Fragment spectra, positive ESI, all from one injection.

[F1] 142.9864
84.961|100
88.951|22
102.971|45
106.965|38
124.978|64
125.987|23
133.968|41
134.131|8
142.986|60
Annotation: Reads as inorganic or metal-containing ion. RT = 3.7 min

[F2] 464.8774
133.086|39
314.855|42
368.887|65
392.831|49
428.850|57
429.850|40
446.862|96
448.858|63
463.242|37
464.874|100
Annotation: No annotation. RT = 3.5 min

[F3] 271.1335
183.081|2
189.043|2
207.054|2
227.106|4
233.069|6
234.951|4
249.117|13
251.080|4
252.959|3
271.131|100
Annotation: Probably not a sample metabolite as such: calcium adduct ion, CaC11H23N2O3+. RT = 2.8 min

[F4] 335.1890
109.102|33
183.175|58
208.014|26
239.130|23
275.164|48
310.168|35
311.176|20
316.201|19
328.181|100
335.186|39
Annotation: No annotation. RT = 5.2 min

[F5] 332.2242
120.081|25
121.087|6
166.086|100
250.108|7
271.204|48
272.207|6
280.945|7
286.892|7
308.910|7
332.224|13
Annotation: Tentative composition C20H30NO3+. Likely class: Carboxylic acids and derivatives. RT = 5.7 min.
Annotated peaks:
- 332.224 C20H30NO3+ precursor
- 271.204 C19H27O+ (loss of CH3NO2)
- 166.086 C9H12NO2+
- 120.081 C8H10N+

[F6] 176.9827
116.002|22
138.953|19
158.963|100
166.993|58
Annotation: Reads as inorganic or metal-containing ion. This scan alone may not settle the call. RT = 5.5 min

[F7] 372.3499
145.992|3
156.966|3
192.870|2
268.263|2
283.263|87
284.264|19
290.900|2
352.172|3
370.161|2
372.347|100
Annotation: Tentative composition C22H46NO3+. This scan alone may not settle the call. RT = 6.2 min.
Annotated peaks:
- 372.347 C22H46NO3+ precursor
- 283.263 C18H35O2+ (loss of C4H11NO)
Chance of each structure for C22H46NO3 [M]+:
- 2-hexadecanoyloxyethyl-(2-hydroxyethyl)-dimethylazanium, CCCCCCCCCCCCCCCC(=O)OCC[N+](C)(C)CCO 0.31
- other 0.69

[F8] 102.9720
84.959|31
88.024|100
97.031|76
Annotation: Reads as inorganic or metal-containing ion. This scan alone may not settle the call. RT = 6.0 min

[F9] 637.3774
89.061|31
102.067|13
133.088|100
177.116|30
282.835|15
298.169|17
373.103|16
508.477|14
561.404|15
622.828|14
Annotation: Unassigned. RT = 3.7 min

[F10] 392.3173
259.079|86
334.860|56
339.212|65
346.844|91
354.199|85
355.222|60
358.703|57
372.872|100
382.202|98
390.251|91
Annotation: Composition C22H43NNaO3+; not identified further. This ion alone may not settle the call. RT = 6.8 min

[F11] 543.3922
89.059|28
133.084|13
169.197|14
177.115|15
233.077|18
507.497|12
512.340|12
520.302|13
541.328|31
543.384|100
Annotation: Not annotated. RT = 6.5 min

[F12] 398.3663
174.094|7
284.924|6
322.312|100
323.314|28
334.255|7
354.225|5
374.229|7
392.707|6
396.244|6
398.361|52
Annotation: Tentative composition C24H48NO3+. This scan alone may not settle the call. RT = 7.4 min.
Annotated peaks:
- 398.361 C24H48NO3+ precursor
- 322.312 C21H40NO+ (loss of C3H8O2)

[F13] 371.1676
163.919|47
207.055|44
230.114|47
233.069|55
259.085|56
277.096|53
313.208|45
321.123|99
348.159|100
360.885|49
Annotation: No confident match or formula. RT = 3.0 min

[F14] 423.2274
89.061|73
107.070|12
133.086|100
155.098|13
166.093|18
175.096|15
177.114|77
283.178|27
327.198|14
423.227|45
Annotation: No annotation. RT = 3.7 min

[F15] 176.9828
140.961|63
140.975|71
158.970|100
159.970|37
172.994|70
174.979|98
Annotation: Reads as inorganic or metal-containing ion. This scan alone may not settle the call. RT = 4.8 min

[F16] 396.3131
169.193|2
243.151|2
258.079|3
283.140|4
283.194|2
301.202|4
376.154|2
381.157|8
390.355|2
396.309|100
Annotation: No confident match or formula. RT = 6.1 min

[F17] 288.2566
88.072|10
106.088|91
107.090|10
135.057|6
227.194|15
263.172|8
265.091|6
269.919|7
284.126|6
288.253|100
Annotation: [M+H]+ of C16H33NO3; a weak lead is Lauryl diethanolamide, CCCCCCCCCCCC(=O)N(CCO)CCO or something close to it. RT = 5.2 min.
Annotated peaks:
- 288.253 C16H34NO3+ precursor
- 106.088 C4H12NO2+
Chance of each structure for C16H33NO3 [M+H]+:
- Lauryl diethanolamide, CCCCCCCCCCCC(=O)N(CCO)CCO 0.39
- other 0.61

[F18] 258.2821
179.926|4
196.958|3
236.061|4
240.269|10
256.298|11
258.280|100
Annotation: Tentative composition C16H36NO+. This scan alone may not settle the call. RT = 5.7 min

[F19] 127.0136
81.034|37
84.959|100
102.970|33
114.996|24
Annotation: Reads as inorganic or metal-containing ion. This scan alone may not settle the call. RT = 4.4 min

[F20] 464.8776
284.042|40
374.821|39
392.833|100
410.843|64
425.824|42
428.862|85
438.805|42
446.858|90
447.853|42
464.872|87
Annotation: Losses from the precursor: NH3 to 447.853, 3 H2O to 410.843. RT = 4.2 min

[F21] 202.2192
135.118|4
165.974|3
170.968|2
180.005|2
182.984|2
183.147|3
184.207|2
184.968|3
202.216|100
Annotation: Tentative composition C12H28NO+. This scan alone may not settle the call. RT = 4.3 min

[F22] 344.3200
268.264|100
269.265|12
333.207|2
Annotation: Ion C20H42NO3+, likely [M+H]+ of C20H41NO3; structure open. This scan alone may not settle the call. RT = 6.5 min.
Annotated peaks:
- 268.264 C17H34NO+ (loss of C3H8O2)

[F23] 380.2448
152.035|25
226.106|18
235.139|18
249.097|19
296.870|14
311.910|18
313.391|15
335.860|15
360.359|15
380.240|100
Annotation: Tentative composition C19H35NNaO5+. This ion alone may not settle the call. RT = 5.9 min

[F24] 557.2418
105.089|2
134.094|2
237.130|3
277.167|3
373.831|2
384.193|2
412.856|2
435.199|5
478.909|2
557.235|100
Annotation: Tentative formulas, best first: C30H37O10+, score 0.08. RT = 5.4 min

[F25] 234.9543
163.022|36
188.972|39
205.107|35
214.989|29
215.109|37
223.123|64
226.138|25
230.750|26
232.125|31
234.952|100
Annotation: No annotation. RT = 4.7 min

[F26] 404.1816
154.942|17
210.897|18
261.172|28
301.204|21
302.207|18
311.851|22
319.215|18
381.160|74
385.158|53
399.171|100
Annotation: Unassigned. RT = 6.0 min

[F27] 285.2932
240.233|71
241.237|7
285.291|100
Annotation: [M+H]+ of C17H36N2O; probably N-[3-(Dimethylamino)propyl]dodecanamide, CCCCCCCCCCCC(=O)NCCCN(C)C or a near isomer. RT = 4.7 min.
Annotated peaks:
- 285.291 C17H37N2O+ precursor
- 240.233 C15H30NO+ (loss of C2H7N)
Chance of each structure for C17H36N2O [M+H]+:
- N-[3-(Dimethylamino)propyl]dodecanamide, CCCCCCCCCCCC(=O)NCCCN(C)C 0.90
- other 0.10

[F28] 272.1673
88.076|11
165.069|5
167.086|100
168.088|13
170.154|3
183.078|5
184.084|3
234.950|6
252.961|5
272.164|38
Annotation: Ion C17H22NO2+, likely [M+H]+ of C17H21NO2; structure open. This scan alone may not settle the call. RT = 3.8 min.
Annotated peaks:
- 272.164 C17H22NO2+ precursor
- 167.086 C13H11+
- 88.076 C4H10NO+
Chance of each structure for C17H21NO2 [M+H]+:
- Diphenhydramine-N-oxide, C[N+](C)([O-])CCOC(c1ccccc1)c1ccccc1 0.14
- other 0.86

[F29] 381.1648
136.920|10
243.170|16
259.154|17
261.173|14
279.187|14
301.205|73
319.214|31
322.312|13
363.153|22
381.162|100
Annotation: Losses from the precursor: H2O to 363.153, SO3 to 301.205. RT = 6.1 min

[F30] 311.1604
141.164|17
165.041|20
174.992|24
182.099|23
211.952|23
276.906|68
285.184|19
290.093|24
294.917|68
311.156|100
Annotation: Unknown. RT = 2.8 min

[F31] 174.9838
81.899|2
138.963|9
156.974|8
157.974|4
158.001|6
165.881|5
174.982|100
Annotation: Reads as inorganic or metal-containing ion. RT = 4.9 min

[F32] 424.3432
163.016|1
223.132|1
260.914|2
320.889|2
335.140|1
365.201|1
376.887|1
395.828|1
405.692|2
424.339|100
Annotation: Tentative composition C23H47NNaO4+. This ion alone may not settle the call. RT = 6.8 min

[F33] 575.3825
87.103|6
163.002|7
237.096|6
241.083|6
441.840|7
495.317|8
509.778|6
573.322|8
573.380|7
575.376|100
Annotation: Tentative composition C28H56NaO10+. This ion alone may not settle the call. RT = 6.3 min

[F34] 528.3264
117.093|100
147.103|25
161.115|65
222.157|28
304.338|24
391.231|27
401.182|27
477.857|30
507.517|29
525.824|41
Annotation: No confident match or formula. RT = 4.9 min

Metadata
Source: Homo sapiens
MS platform: maXis
Study design: Skin swabs from healthy women were analysed by LC-MS/MS to study chemical changes on facial skin relevant to a beauty product. Samples come from several skin sites (A and B series, sites 01-03) across panelists and plates, with blanks and a reference personal care product.
This injection: method: C18 reverse phase, ESI positive, maXis; clinical group: healthy; material: facial skin swab; extract: ethanol-water 1:1
Dataset: Shiseido skin samples
